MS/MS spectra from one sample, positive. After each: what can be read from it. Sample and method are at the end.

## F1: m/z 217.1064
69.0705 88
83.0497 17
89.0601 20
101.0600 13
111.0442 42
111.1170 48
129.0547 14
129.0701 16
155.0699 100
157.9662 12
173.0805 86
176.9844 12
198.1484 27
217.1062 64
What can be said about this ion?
Likely formula C10H16O5 ([M+H]+, ion C10H17O5+). RT 8.0 min.
Structure candidates, most likely first: Lactone G (AA-DEG), O=C1CCCCC(=O)OCCOCCO1 as [M+H]+ (0.30) | bis(2-hydroxyethyl) hexanedioate, O=C(CCCCC(=O)OCCO)OCCO as [M+H-H2O]+ (0.10) | 6-[2-(2-hydroxyethoxy)ethoxy]-6-oxohexanoic acid, O=C(O)CCCCC(=O)OCCOCCO as [M+H-H2O]+ (0.03) | other (0.57)
Fragment ions: 217.1062 precursor | 173.0805 C8H13O4+ (C2H4O lost) | 155.0699 C8H11O3+ (C2H6O2 lost) | 129.0547 C6H9O3+ (C4H8O2 lost) | 111.1170 C8H15+ | 111.0442 C6H7O2+ | 101.0600 C5H9O2+ | 89.0601 C4H9O2+ | 83.0497 C5H7O+ | 69.0705 C5H9+

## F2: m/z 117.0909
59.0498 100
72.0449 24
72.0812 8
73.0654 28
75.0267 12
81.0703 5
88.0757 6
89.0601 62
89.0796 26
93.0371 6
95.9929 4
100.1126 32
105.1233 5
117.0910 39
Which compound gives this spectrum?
Ion formula probably C6H13O2+. RT 8.2 min.
Fragment ions: 117.0910 precursor | 89.0601 C4H9O2+ (C2H4 lost) | 81.0703 C6H9+ (2 H2O lost) | 73.0654 C4H9O+ (C2H4O lost) | 59.0498 C3H7O+ (C3H6O lost)

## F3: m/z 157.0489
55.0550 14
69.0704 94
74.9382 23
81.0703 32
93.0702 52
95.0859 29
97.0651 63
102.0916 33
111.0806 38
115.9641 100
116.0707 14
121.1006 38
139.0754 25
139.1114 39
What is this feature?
Ion formula probably C7H9O4+. A better scan would help confirm this. Much of the strong signal is not assigned to this ion. RT 8.2 min.

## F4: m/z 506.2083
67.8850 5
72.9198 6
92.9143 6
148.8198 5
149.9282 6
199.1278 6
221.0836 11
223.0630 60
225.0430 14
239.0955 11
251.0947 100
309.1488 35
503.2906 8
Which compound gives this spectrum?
Likely siloxane background ion. RT 8.1 min.

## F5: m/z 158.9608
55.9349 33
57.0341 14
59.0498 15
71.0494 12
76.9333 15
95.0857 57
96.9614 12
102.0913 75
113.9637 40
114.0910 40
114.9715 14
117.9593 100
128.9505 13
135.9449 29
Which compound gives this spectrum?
Likely iron adduct ion: FeC3H5NO3+. RT 8.4 min.

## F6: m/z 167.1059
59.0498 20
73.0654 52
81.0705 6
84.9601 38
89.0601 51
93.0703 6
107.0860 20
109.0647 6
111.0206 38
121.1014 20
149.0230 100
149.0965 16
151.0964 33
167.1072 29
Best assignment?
Ion formula C10H15O2+; adduct and structure open. RT 8.2 min.

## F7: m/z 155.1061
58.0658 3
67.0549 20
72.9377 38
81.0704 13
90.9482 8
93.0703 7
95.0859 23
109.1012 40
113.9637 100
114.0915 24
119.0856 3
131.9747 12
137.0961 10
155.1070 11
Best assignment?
Likely formula C9H14O2 ([M+H]+, ion C9H15O2+). Much of the strong signal is not assigned to this ion. RT 8.2 min.

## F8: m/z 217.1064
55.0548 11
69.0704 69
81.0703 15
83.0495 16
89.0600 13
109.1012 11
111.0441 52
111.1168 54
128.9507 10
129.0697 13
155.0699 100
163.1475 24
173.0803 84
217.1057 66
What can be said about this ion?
Likely formula C10H16O5 ([M+H]+, ion C10H17O5+). RT 8.2 min.
Structure candidates, most likely first: Lactone G (AA-DEG), O=C1CCCCC(=O)OCCOCCO1 as [M+H]+ (0.30) | bis(2-hydroxyethyl) hexanedioate, O=C(CCCCC(=O)OCCO)OCCO as [M+H-H2O]+ (0.10) | 6-[2-(2-hydroxyethoxy)ethoxy]-6-oxohexanoic acid, O=C(O)CCCCC(=O)OCCOCCO as [M+H-H2O]+ (0.03) | other (0.57)
Fragment ions: 217.1057 precursor | 173.0803 C8H13O4+ (C2H4O lost) | 155.0699 C8H11O3+ (C2H6O2 lost) | 111.1168 C8H15+ | 111.0441 C6H7O2+ | 109.1012 C8H13+ | 89.0600 C4H9O2+ | 83.0495 C5H7O+ | 81.0703 C6H9+ | 69.0704 C5H9+ | 55.0548 C4H7+

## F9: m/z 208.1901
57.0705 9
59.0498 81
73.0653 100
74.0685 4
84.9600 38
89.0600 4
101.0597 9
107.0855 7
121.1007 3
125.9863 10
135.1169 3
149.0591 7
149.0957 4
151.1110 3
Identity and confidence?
Likely formula C10H22O3 ([M+NH4]+, ion C10H26NO3+). Class: Organooxygen compounds. RT 8.4 min.
Fragment ions: 107.0855 C8H11+ | 101.0597 C5H9O2+ | 73.0653 C4H9O+ | 59.0498 C3H7O+ | 57.0705 C4H9+

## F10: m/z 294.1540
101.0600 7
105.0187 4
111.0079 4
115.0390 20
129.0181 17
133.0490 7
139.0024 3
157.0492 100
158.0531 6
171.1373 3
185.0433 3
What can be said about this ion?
[M+NH4]+ of C12H20O7, probably Triethyl citrate, CCOC(=O)CC(O)(CC(=O)OCC)C(=O)OCC. Class: Carboxylic acids and derivatives. RT 8.1 min.
Structure candidates for C12H20O7 [M+NH4]+, most likely first: Triethyl citrate, CCOC(=O)CC(O)(CC(=O)OCC)C(=O)OCC (0.86) | other (0.14)
Fragment ions: 157.0492 C7H9O4+ | 133.0490 C5H9O4+ | 129.0181 C5H5O4+ | 115.0390 C5H7O3+ | 105.0187 C3H5O4+ | 101.0600 C5H9O2+

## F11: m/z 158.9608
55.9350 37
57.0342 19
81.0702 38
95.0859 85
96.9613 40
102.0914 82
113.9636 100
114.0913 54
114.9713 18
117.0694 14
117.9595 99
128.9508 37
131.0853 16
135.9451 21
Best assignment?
Likely iron adduct ion: FeC3H5NO3+. RT 8.2 min.

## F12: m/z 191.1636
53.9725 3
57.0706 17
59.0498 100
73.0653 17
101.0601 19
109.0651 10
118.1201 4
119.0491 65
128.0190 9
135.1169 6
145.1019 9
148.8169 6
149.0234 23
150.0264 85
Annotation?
Ion formula probably C10H23O3+. Much of the strong signal is not assigned to this ion. RT 8.5 min.

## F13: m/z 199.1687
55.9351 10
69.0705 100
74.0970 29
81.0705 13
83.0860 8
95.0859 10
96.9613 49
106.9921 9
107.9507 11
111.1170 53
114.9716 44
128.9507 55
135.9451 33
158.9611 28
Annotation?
Likely formula C12H22O2 ([M+H]+, ion C12H23O2+). Much of the strong signal is not assigned to this ion. RT 8.1 min.

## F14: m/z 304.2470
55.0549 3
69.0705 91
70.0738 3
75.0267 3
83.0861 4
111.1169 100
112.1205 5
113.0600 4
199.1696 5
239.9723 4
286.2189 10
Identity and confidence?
[M+NH4]+ of C16H30O4, probably 2,2,4-Trimethyl-1,3-pentadienol diisobutyrate, CC(C)C(=O)OCC(C)(C)C(OC(=O)C(C)C)C(C)C. Class: Carboxylic acids and derivatives. RT 8.2 min.
Structure candidates for C16H30O4 [M+NH4]+, most likely first: 2,2,4-Trimethyl-1,3-pentadienol diisobutyrate, CC(C)C(=O)OCC(C)(C)C(OC(=O)C(C)C)C(C)C (0.88) | other (0.12)
Fragment ions: 199.1696 C12H23O2+ | 111.1169 C8H15+ | 69.0705 C5H9+

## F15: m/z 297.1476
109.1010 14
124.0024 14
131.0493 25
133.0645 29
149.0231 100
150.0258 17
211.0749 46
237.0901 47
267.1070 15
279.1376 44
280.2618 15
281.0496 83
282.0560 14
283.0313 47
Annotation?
Likely formula C19H20O3 ([M+H]+, ion C19H21O3+). RT 8.1 min.
Structure candidates for C19H20O3 [M+H]+, most likely first: Cryptotanshinone, CC1COC2=C1C(=O)C(=O)c1c2ccc2c1CCCC2(C)C (0.18) | 2-(2,3,4,5,6-pentamethylbenzoyl)benzoic acid, Cc1c(C)c(C)c(C(=O)c2ccccc2C(=O)O)c(C)c1C (0.05) | other (0.77)
Fragment ions: 279.1376 C19H19O2+ (H2O lost) | 237.0901 C16H13O2+ (C3H8O lost) | 211.0749 C14H11O2+ (C5H10O lost) | 149.0231 C8H5O3+ | 133.0645 C9H9O+ | 131.0493 C9H7O+ | 109.1010 C8H13+

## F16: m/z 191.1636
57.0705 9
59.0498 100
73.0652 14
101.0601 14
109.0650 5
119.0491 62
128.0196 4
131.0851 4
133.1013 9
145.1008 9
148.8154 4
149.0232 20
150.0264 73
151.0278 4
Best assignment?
Ion formula probably C10H23O3+. Much of the strong signal is not assigned to this ion. RT 8.3 min.

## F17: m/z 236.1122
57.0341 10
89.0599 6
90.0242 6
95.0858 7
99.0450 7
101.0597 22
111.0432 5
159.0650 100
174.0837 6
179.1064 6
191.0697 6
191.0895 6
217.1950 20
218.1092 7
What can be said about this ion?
[M+NH4]+ of C9H14O6, probably triacetin, CC(=O)OCC(COC(C)=O)OC(C)=O. Class: Carboxylic acids and derivatives. RT 8.2 min.
Structure candidates for C9H14O6 [M+NH4]+, most likely first: triacetin, CC(=O)OCC(COC(C)=O)OC(C)=O (0.72) | 1,1-diacetyloxypropan-2-yl acetate, CC(=O)OC(C)C(OC(C)=O)OC(C)=O (0.06) | other (0.22)
Fragment ions: 159.0650 C7H11O4+ (C2H7NO2 lost) | 111.0432 C6H7O2+ | 101.0597 C5H9O2+ | 99.0450 C5H7O2+ | 95.0858 C7H11+ | 89.0599 C4H9O2+ | 57.0341 C3H5O+

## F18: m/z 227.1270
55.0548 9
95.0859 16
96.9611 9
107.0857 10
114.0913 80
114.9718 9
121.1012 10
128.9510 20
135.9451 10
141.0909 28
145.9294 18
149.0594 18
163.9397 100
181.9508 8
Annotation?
Likely formula C12H18O4 ([M+H]+, ion C12H19O4+). Much of the strong signal is not assigned to this ion. RT 8.2 min.

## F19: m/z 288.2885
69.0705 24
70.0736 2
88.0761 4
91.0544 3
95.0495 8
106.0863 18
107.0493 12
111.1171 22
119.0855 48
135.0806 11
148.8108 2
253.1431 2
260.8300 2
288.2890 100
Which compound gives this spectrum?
Ion formula C17H38NO2+; adduct and structure open. RT 8.2 min.

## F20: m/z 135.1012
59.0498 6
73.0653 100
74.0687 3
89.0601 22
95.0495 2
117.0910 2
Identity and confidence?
[M+H]+ of C6H14O3, probably 2-(2-Ethoxyethoxy)ethanol, CCOCCOCCO. Class: Organooxygen compounds. RT 8.2 min.
Structure candidates for C6H14O3 [M+H]+, most likely first: 2-(2-Ethoxyethoxy)ethanol, CCOCCOCCO (0.80) | other (0.20)
Fragment ions: 89.0601 C4H9O2+ (C2H6O lost) | 73.0653 C4H9O+ (*CCOCC) | 59.0498 C3H7O+ (C3H8O2 lost)

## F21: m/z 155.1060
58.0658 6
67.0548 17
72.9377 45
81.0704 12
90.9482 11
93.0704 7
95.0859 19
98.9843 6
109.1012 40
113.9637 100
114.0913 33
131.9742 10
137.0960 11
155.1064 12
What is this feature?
Likely formula C9H14O2 ([M+H]+, ion C9H15O2+). Much of the strong signal is not assigned to this ion. RT 8.4 min.

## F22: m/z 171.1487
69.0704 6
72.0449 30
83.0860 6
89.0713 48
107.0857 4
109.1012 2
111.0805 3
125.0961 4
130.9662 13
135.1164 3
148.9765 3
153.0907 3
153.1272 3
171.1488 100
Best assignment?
Likely formula C9H18N2O ([M+H]+, ion C9H19N2O+). RT 8.1 min.
Structure candidates for C9H18N2O [M+H]+, most likely first: 3-Cyclohexyl-1,1-dimethylurea, CN(C)C(=O)NC1CCCCC1 (0.46) | other (0.54)
Fragment ions: 171.1488 precursor | 125.0961 C8H13O+ (CH6N2 lost) | 111.0805 C7H11O+ (C2H8N2 lost) | 109.1012 C8H13+ (CH6N2O lost) | 107.0857 C8H11+ (CH8N2O lost) | 89.0713 C3H9N2O+ (C6H10 lost) | 83.0860 C6H11+ (C3H8N2O lost) | 72.0449 C3H6NO+ (C6H13N lost) | 69.0704 C5H9+

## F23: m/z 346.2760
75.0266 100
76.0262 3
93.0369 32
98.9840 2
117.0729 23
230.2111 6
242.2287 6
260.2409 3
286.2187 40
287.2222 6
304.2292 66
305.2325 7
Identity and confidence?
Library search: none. Ranked ion formulas (unconfirmed): C19H40NO2S+ 0.23. Mass differences fit C3H6 to 304.2292. RT 8.5 min.

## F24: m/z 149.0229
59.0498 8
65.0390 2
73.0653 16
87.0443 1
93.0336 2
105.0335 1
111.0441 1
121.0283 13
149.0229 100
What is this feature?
Ion formula C8H5O3+; adduct and structure open. RT 8.4 min.

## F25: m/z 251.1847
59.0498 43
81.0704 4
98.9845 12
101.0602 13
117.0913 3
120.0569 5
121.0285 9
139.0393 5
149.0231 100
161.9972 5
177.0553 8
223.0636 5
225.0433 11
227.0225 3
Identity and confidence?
Ion formula probably C12H27O5+. The call may need more than this one scan. Much of the strong signal is not assigned to this ion. RT 8.1 min.

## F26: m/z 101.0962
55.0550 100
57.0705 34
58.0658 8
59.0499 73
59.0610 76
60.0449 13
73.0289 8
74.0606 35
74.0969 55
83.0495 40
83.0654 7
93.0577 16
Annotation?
Likely formula C6H12O ([M+H]+, ion C6H13O+). RT 8.4 min.

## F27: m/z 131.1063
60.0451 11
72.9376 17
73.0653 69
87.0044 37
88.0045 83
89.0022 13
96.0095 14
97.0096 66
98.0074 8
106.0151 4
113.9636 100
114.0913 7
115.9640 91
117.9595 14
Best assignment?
Likely formula C7H14O2 ([M+H]+, ion C7H15O2+). Much of the strong signal is not assigned to this ion. RT 8.4 min.

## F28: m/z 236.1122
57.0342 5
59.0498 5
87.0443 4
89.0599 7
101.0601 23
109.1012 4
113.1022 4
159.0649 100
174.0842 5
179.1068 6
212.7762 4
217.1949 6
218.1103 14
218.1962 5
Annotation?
[M+NH4]+ of C9H14O6, probably triacetin, CC(=O)OCC(COC(C)=O)OC(C)=O. Class: Carboxylic acids and derivatives. RT 8.0 min.
Structure candidates for C9H14O6 [M+NH4]+, most likely first: triacetin, CC(=O)OCC(COC(C)=O)OC(C)=O (0.71) | 1,1-diacetyloxypropan-2-yl acetate, CC(=O)OC(C)C(OC(C)=O)OC(C)=O (0.06) | other (0.23)
Fragment ions: 159.0649 C7H11O4+ (C2H7NO2 lost) | 101.0601 C5H9O2+ | 89.0599 C4H9O2+ | 59.0498 C3H7O+ | 57.0342 C3H5O+

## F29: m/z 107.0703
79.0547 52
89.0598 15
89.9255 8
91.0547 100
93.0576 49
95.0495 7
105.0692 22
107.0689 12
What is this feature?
Ion formula C4H11O3+; adduct and structure open. A better scan would help confirm this. Much of the strong signal is not assigned to this ion. RT 8.2 min.

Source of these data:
Organisms in the study include: Bacteria, Fungi
MS platform: Q Exactive Plus
Sample: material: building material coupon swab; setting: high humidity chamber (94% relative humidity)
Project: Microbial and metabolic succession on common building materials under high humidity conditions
